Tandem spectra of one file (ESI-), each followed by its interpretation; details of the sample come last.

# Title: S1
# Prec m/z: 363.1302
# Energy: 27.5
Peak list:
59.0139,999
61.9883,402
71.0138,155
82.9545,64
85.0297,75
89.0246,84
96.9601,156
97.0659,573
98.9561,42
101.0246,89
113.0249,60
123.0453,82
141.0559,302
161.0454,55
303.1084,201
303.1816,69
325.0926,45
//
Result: Ion formula probably C15H23O10-. Confidence 0.81.

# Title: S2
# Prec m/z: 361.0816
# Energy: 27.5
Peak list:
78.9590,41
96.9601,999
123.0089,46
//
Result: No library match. Ranked ion formulas (unconfirmed): C12H17N4O7S-, score 0.08.

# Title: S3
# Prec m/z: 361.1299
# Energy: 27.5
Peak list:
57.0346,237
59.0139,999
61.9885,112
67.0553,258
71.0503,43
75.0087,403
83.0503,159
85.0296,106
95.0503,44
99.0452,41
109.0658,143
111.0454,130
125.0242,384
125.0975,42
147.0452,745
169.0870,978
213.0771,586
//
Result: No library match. Ranked ion formulas (unconfirmed): C19H21O7-, score 0.75. If C19H21O7-: peaks explained: 169.0870 C9H13O3-, 147.0452 C9H7O2-, 59.0139 C2H3O2-.

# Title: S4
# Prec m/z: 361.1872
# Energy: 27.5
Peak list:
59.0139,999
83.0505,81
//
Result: Ion formula probably C17H29O8-. Confidence 0.71.

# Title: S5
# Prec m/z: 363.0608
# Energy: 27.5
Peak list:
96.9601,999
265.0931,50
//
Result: Likely inorganic or metal-containing ion. Confidence 0.80.

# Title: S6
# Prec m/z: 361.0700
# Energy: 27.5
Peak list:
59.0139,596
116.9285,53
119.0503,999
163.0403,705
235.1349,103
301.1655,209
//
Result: Fragments: 163.0403 C9H7O3-, 119.0503 C8H7O-, 59.0139 C2H3O2-. [M+Cl]- of C15H18O8; a weak lead is O=C(O)C=Cc1ccccc1OC1OC(CO)C(O)C(O)C1O or something close to it. Confidence 0.66.
Structure candidates for C15H18O8 [M+Cl]-, most likely first: O=C(O)C=Cc1ccccc1OC1OC(CO)C(O)C(O)C1O, p=0.66; O=C(O)C=Cc1ccc(OC2OC(CO)C(O)C(O)C2O)cc1, p=0.08; O=C(C=Cc1ccccc1O)OC1OC(CO)C(O)C(O)C1O, p=0.06; Coumaroyl Hexoside, O=C(C=Cc1ccc(O)cc1)OC1OC(CO)C(O)C(O)C1O, p=0.03; something else, p=0.17

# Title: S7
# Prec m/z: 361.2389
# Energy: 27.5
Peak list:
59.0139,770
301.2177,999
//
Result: Peaks explained: 301.2177 C20H29O2-, 59.0139 C2H3O2-. Ion formula C22H33O4-; adduct and structure open. Class: Prenol lipids. Confidence 1.00.

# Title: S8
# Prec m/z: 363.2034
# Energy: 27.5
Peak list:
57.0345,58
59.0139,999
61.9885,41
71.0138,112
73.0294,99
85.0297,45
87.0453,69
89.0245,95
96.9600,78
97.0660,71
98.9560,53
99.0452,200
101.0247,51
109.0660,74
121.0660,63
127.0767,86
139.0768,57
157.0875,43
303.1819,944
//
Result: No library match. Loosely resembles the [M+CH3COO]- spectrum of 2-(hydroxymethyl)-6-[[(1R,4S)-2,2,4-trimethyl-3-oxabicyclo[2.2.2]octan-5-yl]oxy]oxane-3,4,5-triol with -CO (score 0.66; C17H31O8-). Ranked ion formulas (unconfirmed): C17H31O8-, score 0.36. Neutral losses: C2H4O2 to 303.1819. Small ions: 127.0767 C7H11O2-, 109.0660 C7H9O-, 99.0452 C5H7O2-, 97.0660 C6H9O-, 89.0245 C3H5O3-, 73.0294 C3H5O2-, 71.0138 C3H3O2-, 59.0139 C2H3O2-.

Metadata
Source given for the study: Illicium henryi
MS platform: Q Exactive
Data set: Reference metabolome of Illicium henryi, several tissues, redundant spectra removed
